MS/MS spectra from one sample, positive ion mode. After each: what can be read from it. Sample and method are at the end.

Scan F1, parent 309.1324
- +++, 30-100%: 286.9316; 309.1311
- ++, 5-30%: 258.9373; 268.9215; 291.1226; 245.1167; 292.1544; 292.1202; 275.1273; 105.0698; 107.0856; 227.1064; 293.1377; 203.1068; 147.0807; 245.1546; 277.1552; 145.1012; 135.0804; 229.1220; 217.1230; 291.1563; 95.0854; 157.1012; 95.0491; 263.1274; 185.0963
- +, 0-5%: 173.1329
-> Likely formula C16H20O6 ([M+H]+, ion C16H21O6+). Some main peaks are unassigned, so the spectrum may be mixed. It comes off at 307 s.

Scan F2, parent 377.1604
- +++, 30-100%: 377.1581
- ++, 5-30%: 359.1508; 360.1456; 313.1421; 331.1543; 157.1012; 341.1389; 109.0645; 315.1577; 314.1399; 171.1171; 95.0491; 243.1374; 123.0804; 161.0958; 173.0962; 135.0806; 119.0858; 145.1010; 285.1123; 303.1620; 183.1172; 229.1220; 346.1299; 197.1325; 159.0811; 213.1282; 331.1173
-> Best ion formula, uncertain: C20H25O7+. Confidence 0.71. It comes off at 307 s.
Peak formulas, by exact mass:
m/z 95.0491 C6H7O+
m/z 109.0645 C7H9O+
m/z 119.0858 C9H11+
m/z 123.0804 C8H11O+
m/z 135.0806 C9H11O+
m/z 145.1010 C11H13+
m/z 157.1012 C12H13+
m/z 159.0811 C11H11O+
m/z 161.0958 C11H13O+
m/z 171.1171 C13H15+
m/z 173.0962 C12H13O+
m/z 183.1172 C14H15+ (C6H10O7 lost)
m/z 197.1325 C15H17+ (C5H8O7 lost)
m/z 213.1282 C15H17O+ (C5H8O6 lost)
m/z 229.1220 C15H17O2+ (C5H8O5 lost)
m/z 243.1374 C16H19O2+ (C4H6O5 lost)
m/z 285.1123 C17H17O4+ (C3H8O3 lost)
m/z 313.1421 C19H21O4+ (CH2O2 + H2O lost)
m/z 315.1577 C19H23O4+ (CH2O3 lost)
m/z 331.1173 C18H19O6+ (C2H6O lost)
m/z 331.1543 C19H23O5+ (CH2O2 lost)
m/z 341.1389 C20H21O5+ (2 H2O lost)
m/z 359.1508 C20H23O6+ (H2O lost)
m/z 377.1581 C20H25O7+ precursor
Chance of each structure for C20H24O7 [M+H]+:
Ailanthone, C=C1C(O)C2(O)OCC34C(CC5C(C)=CC(=O)C(O)C5(C)C23)OC(=O)CC14 0.34
Shinjudilactone, CC1=CC(=O)C(O)C2(C)C1CC1OC(=O)CC3C(C)C4(O)C(=O)OCC13C42 0.09
not listed 0.57

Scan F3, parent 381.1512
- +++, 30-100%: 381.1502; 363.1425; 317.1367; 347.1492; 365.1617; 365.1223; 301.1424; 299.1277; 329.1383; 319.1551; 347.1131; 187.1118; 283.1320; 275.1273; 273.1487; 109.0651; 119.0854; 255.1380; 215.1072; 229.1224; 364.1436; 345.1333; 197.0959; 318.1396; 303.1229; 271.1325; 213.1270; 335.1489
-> Neutral losses: H2O to 363.1425, CH2O2 + H2O to 317.1367. Low-mass fragments fit 119.0854 C9H11+, 109.0651 C7H9O+. It comes off at 308 s.

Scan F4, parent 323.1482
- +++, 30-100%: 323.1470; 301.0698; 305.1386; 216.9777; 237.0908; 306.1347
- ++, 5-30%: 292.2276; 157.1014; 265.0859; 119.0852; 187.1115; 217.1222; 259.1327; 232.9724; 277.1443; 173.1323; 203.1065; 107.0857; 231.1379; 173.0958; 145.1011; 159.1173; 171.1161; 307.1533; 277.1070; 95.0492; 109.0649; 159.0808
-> Ion formula C17H23O6+; adduct and structure open. Confidence 0.93. It comes off at 308 s.
Peak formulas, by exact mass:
m/z 95.0492 C6H7O+
m/z 107.0857 C8H11+
m/z 109.0649 C7H9O+
m/z 119.0852 C9H11+
m/z 145.1011 C11H13+ (C6H10O6 lost)
m/z 157.1014 C12H13+ (C5H10O6 lost)
m/z 159.0808 C11H11O+ (C6H12O5 lost)
m/z 159.1173 C12H15+ (C5H8O6 lost)
m/z 171.1161 C13H15+ (C4H8O6 lost)
m/z 173.0958 C12H13O+ (C5H10O5 lost)
m/z 173.1323 C13H17+ (C4H6O6 lost)
m/z 187.1115 C13H15O+ (C4H8O5 lost)
m/z 203.1065 C13H15O2+ (C4H8O4 lost)
m/z 217.1222 C14H17O2+ (C3H6O4 lost)
m/z 231.1379 C15H19O2+ (C2H4O4 lost)
m/z 237.0908 C16H13O2+ (CH10O4 lost)
m/z 259.1327 C16H19O3+ (CH2O2 + H2O lost)
m/z 277.1070 C15H17O5+ (C2H6O lost)
m/z 277.1443 C16H21O4+ (CH2O2 lost)
m/z 305.1386 C17H21O5+ (H2O lost)
m/z 323.1470 C17H23O6+ precursor

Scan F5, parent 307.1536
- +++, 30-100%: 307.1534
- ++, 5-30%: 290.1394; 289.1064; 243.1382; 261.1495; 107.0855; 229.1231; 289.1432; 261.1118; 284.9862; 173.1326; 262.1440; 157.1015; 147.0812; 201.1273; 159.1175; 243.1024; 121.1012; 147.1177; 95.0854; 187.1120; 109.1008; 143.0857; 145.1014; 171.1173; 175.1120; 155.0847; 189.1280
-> Ion formula C17H23O5+; adduct and structure open. Confidence 0.98. It comes off at 310 s.
Peak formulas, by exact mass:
m/z 95.0854 C7H11+
m/z 107.0855 C8H11+
m/z 109.1008 C8H13+ (C9H10O5 lost)
m/z 121.1012 C9H13+ (C8H10O5 lost)
m/z 143.0857 C11H11+ (C6H12O5 lost)
m/z 145.1014 C11H13+ (C6H10O5 lost)
m/z 147.0812 C10H11O+ (C7H12O4 lost)
m/z 147.1177 C11H15+ (C6H8O5 lost)
m/z 155.0847 C12H11+ (C5H12O5 lost)
m/z 157.1015 C12H13+ (C5H10O5 lost)
m/z 159.1175 C12H15+ (C5H8O5 lost)
m/z 171.1173 C13H15+ (C4H8O5 lost)
m/z 173.1326 C13H17+ (C4H6O5 lost)
m/z 175.1120 C12H15O+ (C5H8O4 lost)
m/z 187.1120 C13H15O+ (C4H8O4 lost)
m/z 189.1280 C13H17O+ (C4H6O4 lost)
m/z 201.1273 C14H17O+ (C3H6O4 lost)
m/z 229.1231 C15H17O2+ (C2H6O3 lost)
m/z 243.1024 C15H15O3+ (C2H8O2 lost)
m/z 243.1382 C16H19O2+ (CH2O2 + H2O lost)
m/z 261.1118 C15H17O4+ (C2H6O lost)
m/z 261.1495 C16H21O3+ (CH2O2 lost)
m/z 289.1432 C17H21O4+ (H2O lost)
m/z 307.1534 C17H23O5+ precursor

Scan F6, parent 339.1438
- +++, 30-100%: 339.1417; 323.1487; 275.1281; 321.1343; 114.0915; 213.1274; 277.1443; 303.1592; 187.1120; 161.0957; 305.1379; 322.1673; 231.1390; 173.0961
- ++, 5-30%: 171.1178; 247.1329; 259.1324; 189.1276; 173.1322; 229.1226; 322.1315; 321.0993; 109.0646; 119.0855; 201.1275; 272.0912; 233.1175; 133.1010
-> Formula candidates: C18H19N4O3+, score 0.08. Neutral losses: H2O to 321.1343, CH2O2 + H2O to 275.1281. Low-mass fragments fit 173.1322 C13H17+, 171.1178 C13H15+, 133.1010 C10H13+, 119.0855 C9H11+, 114.0915 C6H12NO+. It comes off at 311 s.

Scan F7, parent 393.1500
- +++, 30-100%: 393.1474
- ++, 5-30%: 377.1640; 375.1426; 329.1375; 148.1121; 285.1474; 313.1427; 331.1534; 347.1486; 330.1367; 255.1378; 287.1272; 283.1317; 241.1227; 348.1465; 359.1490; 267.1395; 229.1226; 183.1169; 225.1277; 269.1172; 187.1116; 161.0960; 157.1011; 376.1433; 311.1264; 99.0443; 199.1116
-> Low-mass fragments fit 157.1011 C12H13+, 148.1121 C10H14N+, 99.0443 C5H7O2+. It comes off at 313 s.

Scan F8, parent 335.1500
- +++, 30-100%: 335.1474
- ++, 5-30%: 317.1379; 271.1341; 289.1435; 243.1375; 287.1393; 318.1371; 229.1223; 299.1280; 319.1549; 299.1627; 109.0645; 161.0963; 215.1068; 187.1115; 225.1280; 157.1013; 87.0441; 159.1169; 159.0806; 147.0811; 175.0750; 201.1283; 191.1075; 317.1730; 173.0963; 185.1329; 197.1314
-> Neutral losses: CH2O2 + H2O to 271.1341. Low-mass fragments fit 159.1169 C12H15+, 157.1013 C12H13+, 87.0441 C4H7O2+. It comes off at 313 s.

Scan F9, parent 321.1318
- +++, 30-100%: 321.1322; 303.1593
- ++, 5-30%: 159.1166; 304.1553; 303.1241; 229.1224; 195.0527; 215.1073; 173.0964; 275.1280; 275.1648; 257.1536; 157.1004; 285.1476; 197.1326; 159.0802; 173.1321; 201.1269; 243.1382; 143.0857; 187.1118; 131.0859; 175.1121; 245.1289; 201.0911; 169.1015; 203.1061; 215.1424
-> Best ion formula, uncertain: C17H21O6+. Confidence 0.64. It comes off at 313 s.
Peak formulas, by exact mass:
m/z 131.0859 C10H11+ (C7H10O6 lost)
m/z 143.0857 C11H11+ (C6H10O6 lost)
m/z 157.1004 C12H13+ (C5H8O6 lost)
m/z 159.0802 C11H11O+ (C6H10O5 lost)
m/z 159.1166 C12H15+ (C5H6O6 lost)
m/z 169.1015 C13H13+ (C4H8O6 lost)
m/z 173.0964 C12H13O+ (C5H8O5 lost)
m/z 173.1321 C13H17+ (C4H4O6 lost)
m/z 175.1121 C12H15O+ (C5H6O5 lost)
m/z 187.1118 C13H15O+ (C4H6O5 lost)
m/z 197.1326 C15H17+ (C2H4O6 lost)
m/z 201.0911 C13H13O2+ (C4H8O4 lost)
m/z 201.1269 C14H17O+ (C3H4O5 lost)
m/z 203.1061 C13H15O2+ (C4H6O4 lost)
m/z 215.1073 C14H15O2+ (C3H6O4 lost)
m/z 215.1424 C15H19O+ (C2H2O5 lost)
m/z 229.1224 C15H17O2+ (C2H4O4 lost)
m/z 243.1382 C16H19O2+ (CH2O4 lost)
m/z 275.1280 C16H19O4+ (CH2O2 lost)
m/z 303.1241 C17H19O5+ (H2O lost)
m/z 321.1322 C17H21O6+ precursor

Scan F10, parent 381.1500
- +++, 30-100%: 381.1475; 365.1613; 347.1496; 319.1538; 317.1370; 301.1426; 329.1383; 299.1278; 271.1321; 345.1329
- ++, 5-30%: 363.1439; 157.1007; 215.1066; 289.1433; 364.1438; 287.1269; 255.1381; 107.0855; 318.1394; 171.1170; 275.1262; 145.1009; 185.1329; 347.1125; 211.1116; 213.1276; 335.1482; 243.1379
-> Low-mass fragments fit 171.1170 C13H15+, 157.1007 C12H13+, 145.1009 C11H13+, 107.0855 C8H11+. It comes off at 313 s.

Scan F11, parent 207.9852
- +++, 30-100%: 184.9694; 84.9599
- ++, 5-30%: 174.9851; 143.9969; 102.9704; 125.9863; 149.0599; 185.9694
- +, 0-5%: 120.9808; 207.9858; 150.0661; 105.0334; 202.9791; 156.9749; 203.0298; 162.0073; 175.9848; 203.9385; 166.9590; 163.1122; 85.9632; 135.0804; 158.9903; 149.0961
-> Reads as inorganic or metal-containing ion. Confidence 0.80. It comes off at 316 s.

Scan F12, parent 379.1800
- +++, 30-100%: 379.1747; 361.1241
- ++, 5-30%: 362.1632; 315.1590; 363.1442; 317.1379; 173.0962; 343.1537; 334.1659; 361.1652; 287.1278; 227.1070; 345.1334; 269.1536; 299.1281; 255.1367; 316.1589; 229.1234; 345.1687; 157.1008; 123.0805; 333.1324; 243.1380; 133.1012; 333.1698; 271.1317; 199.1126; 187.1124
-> Probably not a sample metabolite as such: calcium adduct ion, CaC16H34NO4Cl+. Confidence 0.66. It comes off at 318 s.

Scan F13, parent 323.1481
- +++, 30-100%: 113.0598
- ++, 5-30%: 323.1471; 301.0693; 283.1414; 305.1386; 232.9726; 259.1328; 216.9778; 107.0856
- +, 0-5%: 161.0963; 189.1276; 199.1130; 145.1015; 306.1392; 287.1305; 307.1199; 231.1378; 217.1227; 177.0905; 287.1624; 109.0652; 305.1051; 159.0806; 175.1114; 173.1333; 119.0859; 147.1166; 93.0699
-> Likely formula C17H22O6 ([M+H]+, ion C17H23O6+). Confidence 0.80. It comes off at 319 s.
Peak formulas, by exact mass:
m/z 107.0856 C8H11+
m/z 113.0598 C6H9O2+
m/z 145.1015 C11H13+ (C6H10O6 lost)
m/z 161.0963 C11H13O+ (C6H10O5 lost)
m/z 189.1276 C13H17O+ (C4H6O5 lost)
m/z 259.1328 C16H19O3+ (CH2O2 + H2O lost)
m/z 305.1386 C17H21O5+ (H2O lost)
m/z 323.1471 C17H23O6+ precursor

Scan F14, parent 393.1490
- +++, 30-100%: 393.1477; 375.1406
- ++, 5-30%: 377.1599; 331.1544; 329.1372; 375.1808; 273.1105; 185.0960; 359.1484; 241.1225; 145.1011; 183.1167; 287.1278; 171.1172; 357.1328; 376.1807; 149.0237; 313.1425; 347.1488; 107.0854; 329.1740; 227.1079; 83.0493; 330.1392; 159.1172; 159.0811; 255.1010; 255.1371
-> Reads as metal adduct ion. Confidence 0.66. It comes off at 321 s.

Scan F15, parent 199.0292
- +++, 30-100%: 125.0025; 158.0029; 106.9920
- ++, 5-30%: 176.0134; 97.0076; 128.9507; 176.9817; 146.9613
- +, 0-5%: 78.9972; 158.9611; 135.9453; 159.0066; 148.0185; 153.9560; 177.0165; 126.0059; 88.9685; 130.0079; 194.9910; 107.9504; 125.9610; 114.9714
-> Reads as inorganic or metal-containing ion. This scan alone may not settle the call. Confidence 0.78. It comes off at 322 s.

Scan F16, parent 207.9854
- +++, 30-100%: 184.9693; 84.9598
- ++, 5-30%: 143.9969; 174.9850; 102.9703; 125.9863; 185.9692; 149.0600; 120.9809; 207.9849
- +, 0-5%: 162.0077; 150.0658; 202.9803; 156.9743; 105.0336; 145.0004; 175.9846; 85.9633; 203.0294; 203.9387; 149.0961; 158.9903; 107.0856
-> Reads as inorganic or metal-containing ion. Confidence 0.80. It comes off at 322 s.

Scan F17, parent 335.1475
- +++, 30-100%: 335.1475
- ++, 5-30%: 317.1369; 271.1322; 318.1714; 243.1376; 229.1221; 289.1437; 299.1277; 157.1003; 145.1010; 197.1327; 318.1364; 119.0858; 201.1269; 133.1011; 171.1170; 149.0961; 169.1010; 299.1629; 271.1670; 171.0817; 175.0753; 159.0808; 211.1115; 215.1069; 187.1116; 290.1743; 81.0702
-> Best ion formula, uncertain: C18H23O6+. Confidence 0.84. It comes off at 325 s.
Peak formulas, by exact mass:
m/z 81.0702 C6H9+
m/z 119.0858 C9H11+
m/z 133.1011 C10H13+
m/z 145.1010 C11H13+ (C7H10O6 lost)
m/z 149.0961 C10H13O+ (C8H10O5 lost)
m/z 157.1003 C12H13+ (C6H10O6 lost)
m/z 159.0808 C11H11O+ (C7H12O5 lost)
m/z 169.1010 C13H13+ (C5H10O6 lost)
m/z 171.1170 C13H15+ (C5H8O6 lost)
m/z 175.0753 C11H11O2+ (C7H12O4 lost)
m/z 187.1116 C13H15O+ (C5H8O5 lost)
m/z 197.1327 C15H17+ (C3H6O6 lost)
m/z 201.1269 C14H17O+ (C4H6O5 lost)
m/z 211.1115 C15H15O+ (C3H8O5 lost)
m/z 215.1069 C14H15O2+ (C4H8O4 lost)
m/z 229.1221 C15H17O2+ (C3H6O4 lost)
m/z 243.1376 C16H19O2+ (C2H4O4 lost)
m/z 271.1322 C17H19O3+ (CH2O2 + H2O lost)
m/z 289.1437 C17H21O4+ (CH2O2 lost)
m/z 299.1277 C18H19O4+ (2 H2O lost)
m/z 317.1369 C18H21O5+ (H2O lost)
m/z 335.1475 C18H23O6+ precursor

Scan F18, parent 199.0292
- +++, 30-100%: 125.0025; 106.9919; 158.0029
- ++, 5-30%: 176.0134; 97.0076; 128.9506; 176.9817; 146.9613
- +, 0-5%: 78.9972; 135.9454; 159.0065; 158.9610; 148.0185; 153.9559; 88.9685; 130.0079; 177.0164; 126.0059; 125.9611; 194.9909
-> Reads as inorganic or metal-containing ion. This scan alone may not settle the call. Confidence 0.78. It comes off at 328 s.

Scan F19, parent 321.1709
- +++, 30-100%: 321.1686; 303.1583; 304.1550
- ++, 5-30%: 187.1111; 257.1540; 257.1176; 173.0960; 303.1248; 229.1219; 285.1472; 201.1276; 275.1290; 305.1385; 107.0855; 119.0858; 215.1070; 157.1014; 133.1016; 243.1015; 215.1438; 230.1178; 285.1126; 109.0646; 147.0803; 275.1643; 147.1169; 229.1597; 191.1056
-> Likely formula C18H24O5 ([M+H]+, ion C18H25O5+). This scan alone may not settle the call. Confidence 0.76. It comes off at 328 s.
Peak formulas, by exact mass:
m/z 107.0855 C8H11+
m/z 109.0646 C7H9O+
m/z 119.0858 C9H11+
m/z 133.1016 C10H13+ (C8H12O5 lost)
m/z 147.0803 C10H11O+ (C8H14O4 lost)
m/z 147.1169 C11H15+ (C7H10O5 lost)
m/z 157.1014 C12H13+ (C6H12O5 lost)
m/z 173.0960 C12H13O+ (C6H12O4 lost)
m/z 187.1111 C13H15O+ (C5H10O4 lost)
m/z 201.1276 C14H17O+ (C4H8O4 lost)
m/z 215.1070 C14H15O2+ (C4H10O3 lost)
m/z 215.1438 C15H19O+ (C3H6O4 lost)
m/z 229.1219 C15H17O2+ (C3H8O3 lost)
m/z 229.1597 C16H21O+ (C2H4O4 lost)
m/z 243.1015 C15H15O3+ (C3H10O2 lost)
m/z 257.1176 C16H17O3+ (C2H8O2 lost)
m/z 257.1540 C17H21O2+ (CH2O2 + H2O lost)
m/z 275.1290 C16H19O4+ (C2H6O lost)
m/z 275.1643 C17H23O3+ (CH2O2 lost)
m/z 285.1472 C18H21O3+ (2 H2O lost)
m/z 303.1583 C18H23O4+ (H2O lost)
m/z 305.1385 C17H21O5+ (CH4 lost)
m/z 321.1686 C18H25O5+ precursor

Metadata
Source given for the study: environmental samples
MS platform: Q Exactive
Preparation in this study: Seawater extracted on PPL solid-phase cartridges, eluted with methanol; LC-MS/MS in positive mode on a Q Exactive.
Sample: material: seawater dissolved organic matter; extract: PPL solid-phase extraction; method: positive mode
Title: Marine DOM Hawaii K-Bay Survey
